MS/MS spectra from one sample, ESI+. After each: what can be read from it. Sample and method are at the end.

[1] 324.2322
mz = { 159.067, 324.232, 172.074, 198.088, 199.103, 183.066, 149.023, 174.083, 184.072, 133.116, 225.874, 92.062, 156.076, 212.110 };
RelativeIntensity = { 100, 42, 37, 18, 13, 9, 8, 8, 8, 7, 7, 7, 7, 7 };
ann = ["C10H9NO+•", "precursor", "", "", "", "", "", "", "", "", "", "", "", ""]
What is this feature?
Ion formula probably C22H30NO+. Likely class: Quinolines and derivatives. Estimated probability 0.83. Eluted at 6.9 min.

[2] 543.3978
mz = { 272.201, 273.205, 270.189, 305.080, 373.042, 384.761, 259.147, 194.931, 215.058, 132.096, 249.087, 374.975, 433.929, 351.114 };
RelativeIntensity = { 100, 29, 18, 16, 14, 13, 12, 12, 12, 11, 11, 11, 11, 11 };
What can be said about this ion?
Ion formula probably C36H51N2O2+. A better scan would help confirm this. Much of the strong signal is not assigned to this ion. Eluted at 6.3 min.

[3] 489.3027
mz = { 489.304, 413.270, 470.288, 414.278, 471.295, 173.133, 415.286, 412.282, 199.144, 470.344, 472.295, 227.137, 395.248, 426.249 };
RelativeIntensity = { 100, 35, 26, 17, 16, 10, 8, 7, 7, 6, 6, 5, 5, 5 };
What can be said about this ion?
[M+Na]+ of C26H43NO6; probably glycocholic acid, CC(CCC(=O)NCC(=O)O)C1CCC2C3C(O)CC4CC(O)CCC4(C)C3CC(O)C12C or a near isomer. The selected precursor is its M+1 isotope peak. Estimated probability 0.73. Eluted at 5.1 min.

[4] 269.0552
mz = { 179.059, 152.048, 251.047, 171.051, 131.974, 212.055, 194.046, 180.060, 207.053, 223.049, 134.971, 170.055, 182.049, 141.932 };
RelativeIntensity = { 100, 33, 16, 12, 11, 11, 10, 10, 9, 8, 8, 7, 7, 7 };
ann = ["C12H7N2+", "", "", "", "", "", "", "", "C13H7N2O+", "C13H7N2O2+", "", "", "", ""]
Best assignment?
[M+H]+ of C14H8N2O4; a weak lead is Phenazine-1,6-dicarboxylic acid, O=C(O)c1cccc2nc3c(C(=O)O)cccc3nc12 or something close to it. Estimated probability 0.58. Eluted at 4.3 min.
Ranked candidates for C14H8N2O4 [M+H]+: Phenazine-1,6-dicarboxylic acid, O=C(O)c1cccc2nc3c(C(=O)O)cccc3nc12: 0.21; phenazine-1,4-dicarboxylic acid, O=C(O)c1ccc(C(=O)O)c2nc3ccccc3nc12: 0.05; phenazine-1,9-dicarboxylic acid, O=C(O)c1cccc2nc3cccc(C(=O)O)c3nc12: 0.03; not listed: 0.71

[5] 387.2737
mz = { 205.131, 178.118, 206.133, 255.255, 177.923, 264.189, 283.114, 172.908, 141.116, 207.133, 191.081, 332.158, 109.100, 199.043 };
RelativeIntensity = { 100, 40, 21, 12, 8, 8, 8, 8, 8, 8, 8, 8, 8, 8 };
ann = ["C10H18N2NaO+", "", "", "C14H31N4+", "", "", "", "", "", "", "", "", "C8H13+", ""]
What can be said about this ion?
Composition C20H36N4NaO2+; not identified further. A better scan would help confirm this. Estimated probability 0.94. Eluted at 4.0 min.

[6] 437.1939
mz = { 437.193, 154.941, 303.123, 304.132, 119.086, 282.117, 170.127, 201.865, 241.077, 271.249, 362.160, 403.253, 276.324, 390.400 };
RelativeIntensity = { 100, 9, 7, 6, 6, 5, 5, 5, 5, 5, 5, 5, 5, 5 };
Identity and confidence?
Ion formula probably C24H30NaO6+. A better scan would help confirm this. Eluted at 6.2 min.

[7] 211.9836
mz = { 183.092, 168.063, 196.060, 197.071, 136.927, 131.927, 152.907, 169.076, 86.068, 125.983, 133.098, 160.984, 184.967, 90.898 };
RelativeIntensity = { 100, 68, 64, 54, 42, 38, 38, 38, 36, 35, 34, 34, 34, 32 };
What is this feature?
Losses from the precursor: C3H2O3 to 125.983. Eluted at 1.7 min.

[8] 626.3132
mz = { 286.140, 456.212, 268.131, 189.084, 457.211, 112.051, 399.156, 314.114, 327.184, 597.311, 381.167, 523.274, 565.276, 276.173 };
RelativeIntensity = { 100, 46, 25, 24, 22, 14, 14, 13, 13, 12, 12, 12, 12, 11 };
ann = ["", "", "", "", "", "C4H6N3O+", "", "", "", "C26H43N7O9+•", "C18H25N2O7+", "", "C26H39N5O9+•", "C20H22N+"]
Identity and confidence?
Ion formula probably C27H44N7O10+. This spectrum alone may not be enough to confirm it. Estimated probability 0.62. Eluted at 2.8 min.
Ranked candidates for C27H43N7O10 [M+H]+: CC(C)C(N)C(=O)NCC(=O)N1CCCC1C(=O)N1CC(O)CC1C(=O)NCC(=O)N1CCCC1C(=O)NC(CO)C(=O)O (in silico): 0.10; not listed: 0.90

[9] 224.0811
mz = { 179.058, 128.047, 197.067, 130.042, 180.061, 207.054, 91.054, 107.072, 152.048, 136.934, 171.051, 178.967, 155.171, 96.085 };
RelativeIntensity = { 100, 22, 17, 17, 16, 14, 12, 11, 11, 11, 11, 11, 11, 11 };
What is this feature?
Composition C13H10N3O+; not identified further. Much of the strong signal is not assigned to this ion. Eluted at 4.3 min.

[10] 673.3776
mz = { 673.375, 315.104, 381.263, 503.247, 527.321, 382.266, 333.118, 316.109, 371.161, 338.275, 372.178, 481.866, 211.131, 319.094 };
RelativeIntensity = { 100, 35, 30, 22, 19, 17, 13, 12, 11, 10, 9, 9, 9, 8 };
ann = ["precursor", "C12H20NaO8+", "", "", "", "", "C14H21O9+", "", "", "", "C18H28O8+•", "", "C10H20NaO3+", ""]
Which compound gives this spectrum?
C32H58NaO13+; most likely C32H58O13 as [M+Na]+. No structure assigned. Estimated probability 0.77. Eluted at 6.9 min.
Ranked candidates for C32H58O13 [M+Na]+: Rha-Rha-C10-C10, CCCCCCCC(CC(=O)O)OC(=O)CC(CCCCCCC)OC1OC(C)C(O)C(O)C1OC1OC(C)C(O)C(O)C1O: 0.38; CCCCCC(C)C(CC(=O)O)OC(=O)CC(OC1OC(C)C(O)C(O)C1OC1OC(C)C(O)C(O)C1O)C(C)CCCCC: 0.08; CCCCCCCC(CC(=O)O)OC(=O)CC(CCCCCCC)OC1OC(C)C(O)C(OC2OC(C)C(O)C(O)C2O)C1O: 0.08; not listed: 0.46

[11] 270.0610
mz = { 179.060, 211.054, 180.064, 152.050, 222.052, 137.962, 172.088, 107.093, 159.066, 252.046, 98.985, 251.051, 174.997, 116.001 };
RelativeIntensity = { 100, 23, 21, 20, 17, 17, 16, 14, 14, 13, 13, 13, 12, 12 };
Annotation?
Unassigned. Eluted at 4.2 min.

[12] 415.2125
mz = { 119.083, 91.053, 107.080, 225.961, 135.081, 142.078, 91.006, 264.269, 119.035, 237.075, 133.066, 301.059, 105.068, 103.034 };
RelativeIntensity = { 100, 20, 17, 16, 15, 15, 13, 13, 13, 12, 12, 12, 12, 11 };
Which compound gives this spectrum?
C24H31O6+; most likely C24H30O6 as [M+H]+. No structure assigned. Much of the strong signal is not assigned to this ion. Eluted at 6.2 min.

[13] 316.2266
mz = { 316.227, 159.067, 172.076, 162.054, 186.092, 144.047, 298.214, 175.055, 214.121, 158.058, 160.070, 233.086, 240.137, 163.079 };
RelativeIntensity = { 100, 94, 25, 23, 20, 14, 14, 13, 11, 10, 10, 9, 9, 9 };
ann = ["precursor", "C10H9NO+•", "C11H10NO+", "C9H8NO2+", "C12H12NO+", "", "C20H28NO+", "", "C14H16NO+", "", "", "", "", ""]
What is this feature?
C20H30NO2+; most likely C20H29NO2 as [M+H]+. No structure assigned. Likely class: Quinolines and derivatives. Estimated probability 0.83. Eluted at 7.0 min.

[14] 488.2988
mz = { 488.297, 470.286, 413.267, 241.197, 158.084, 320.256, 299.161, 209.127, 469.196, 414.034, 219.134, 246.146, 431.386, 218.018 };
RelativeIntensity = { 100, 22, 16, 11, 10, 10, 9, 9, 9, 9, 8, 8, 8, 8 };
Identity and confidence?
Ion formula probably C26H43NNaO6+. Eluted at 5.1 min.

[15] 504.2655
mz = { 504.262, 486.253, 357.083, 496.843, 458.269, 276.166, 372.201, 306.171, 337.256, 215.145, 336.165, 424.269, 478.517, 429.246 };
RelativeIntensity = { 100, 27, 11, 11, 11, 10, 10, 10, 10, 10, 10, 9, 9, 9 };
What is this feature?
Losses from the precursor: H2O to 486.253. Eluted at 5.0 min.

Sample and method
Source: Pseudomonas aeruginosa
MS platform: maXis
This injection: treatment: bicarbonate; strain: PA14
Study: Bicarbonate and Pseudomonas 3D
